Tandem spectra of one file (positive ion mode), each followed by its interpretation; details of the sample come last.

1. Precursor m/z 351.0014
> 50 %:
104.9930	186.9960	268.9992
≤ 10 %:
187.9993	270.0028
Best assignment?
Reads as salt cluster ion (C8H12O8Na5+). It comes off at 15.6 min.

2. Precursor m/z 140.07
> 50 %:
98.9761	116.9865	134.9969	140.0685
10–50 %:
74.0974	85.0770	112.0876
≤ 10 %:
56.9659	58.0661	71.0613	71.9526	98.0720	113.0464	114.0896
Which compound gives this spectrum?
Formula: undetermined. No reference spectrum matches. It comes off at 15.4 min.

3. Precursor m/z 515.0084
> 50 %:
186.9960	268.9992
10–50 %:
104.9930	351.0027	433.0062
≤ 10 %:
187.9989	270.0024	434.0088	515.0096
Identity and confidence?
Reads as salt cluster ion (C12H18O12Na7+). It comes off at 15.6 min.

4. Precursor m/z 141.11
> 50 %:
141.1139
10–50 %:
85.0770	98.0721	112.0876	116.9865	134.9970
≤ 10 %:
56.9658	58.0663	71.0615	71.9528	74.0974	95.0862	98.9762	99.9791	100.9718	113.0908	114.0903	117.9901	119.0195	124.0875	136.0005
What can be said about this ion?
Formula: undetermined. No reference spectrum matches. It comes off at 15.4 min.

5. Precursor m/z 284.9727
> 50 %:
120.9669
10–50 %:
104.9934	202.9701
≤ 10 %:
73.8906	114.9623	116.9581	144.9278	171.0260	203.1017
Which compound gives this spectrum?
Likely inorganic or metal-containing ion. It comes off at 15.4 min.

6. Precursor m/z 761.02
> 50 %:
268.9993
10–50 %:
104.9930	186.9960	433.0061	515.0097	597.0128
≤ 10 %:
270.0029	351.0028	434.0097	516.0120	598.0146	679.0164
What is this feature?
Reads as salt cluster ion (C18H27O18Na10+). It comes off at 15.7 min.

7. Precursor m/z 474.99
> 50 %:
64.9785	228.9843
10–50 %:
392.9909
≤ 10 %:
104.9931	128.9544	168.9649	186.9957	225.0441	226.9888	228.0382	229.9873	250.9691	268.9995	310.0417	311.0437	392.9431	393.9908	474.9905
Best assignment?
Likely inorganic or metal-containing ion. It comes off at 15.7 min.

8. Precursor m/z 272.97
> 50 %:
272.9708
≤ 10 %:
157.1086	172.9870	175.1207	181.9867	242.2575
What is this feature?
Likely inorganic or metal-containing ion. This scan alone may not settle the call. It comes off at 15.3 min.

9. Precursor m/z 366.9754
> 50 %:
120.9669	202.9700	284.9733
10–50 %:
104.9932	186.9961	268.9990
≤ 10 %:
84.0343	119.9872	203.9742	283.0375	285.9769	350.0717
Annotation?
Likely inorganic or metal-containing ion. It comes off at 15.7 min.

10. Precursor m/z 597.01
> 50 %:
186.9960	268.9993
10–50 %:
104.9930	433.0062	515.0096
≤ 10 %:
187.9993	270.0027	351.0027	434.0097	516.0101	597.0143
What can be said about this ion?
Reads as salt cluster ion (C14H21O14Na8+). It comes off at 15.7 min.

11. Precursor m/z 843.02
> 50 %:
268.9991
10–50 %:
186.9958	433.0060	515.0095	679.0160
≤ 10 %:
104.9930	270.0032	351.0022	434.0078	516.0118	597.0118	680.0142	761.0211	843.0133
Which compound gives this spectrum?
Reads as salt cluster ion (C20H30O20Na11+). It comes off at 15.5 min.

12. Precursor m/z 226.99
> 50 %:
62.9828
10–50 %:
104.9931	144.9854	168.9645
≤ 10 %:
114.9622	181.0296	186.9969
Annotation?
Likely inorganic or metal-containing ion. It comes off at 15.4 min.

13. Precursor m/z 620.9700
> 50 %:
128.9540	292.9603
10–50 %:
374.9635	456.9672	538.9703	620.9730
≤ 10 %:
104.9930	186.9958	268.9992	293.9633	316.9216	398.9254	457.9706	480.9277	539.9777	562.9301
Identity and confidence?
Likely inorganic or metal-containing ion. It comes off at 15.7 min.

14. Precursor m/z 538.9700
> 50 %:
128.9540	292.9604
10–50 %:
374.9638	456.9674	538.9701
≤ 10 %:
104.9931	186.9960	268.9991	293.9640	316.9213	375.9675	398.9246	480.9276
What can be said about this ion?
Likely inorganic or metal-containing ion. It comes off at 15.7 min.

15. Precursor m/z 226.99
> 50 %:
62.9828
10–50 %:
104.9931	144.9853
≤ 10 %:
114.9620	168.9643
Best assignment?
Likely inorganic or metal-containing ion. It comes off at 15.8 min.

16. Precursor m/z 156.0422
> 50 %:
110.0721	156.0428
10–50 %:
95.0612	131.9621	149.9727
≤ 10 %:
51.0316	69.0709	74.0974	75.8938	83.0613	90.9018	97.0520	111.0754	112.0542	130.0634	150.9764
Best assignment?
Formula: undetermined. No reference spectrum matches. It comes off at 15.4 min.

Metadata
Source: Avena barbata
Instrument: Q Exactive
Preparation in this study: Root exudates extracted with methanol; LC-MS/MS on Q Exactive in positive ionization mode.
Material: root exudate
Method: positive mode, MS/MS, Q Exactive
Extract: methanol
Setting: hydroponic culture
Time: 9 weeks
Study: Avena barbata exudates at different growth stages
Tags: Plant exudates, LCMS, Avena
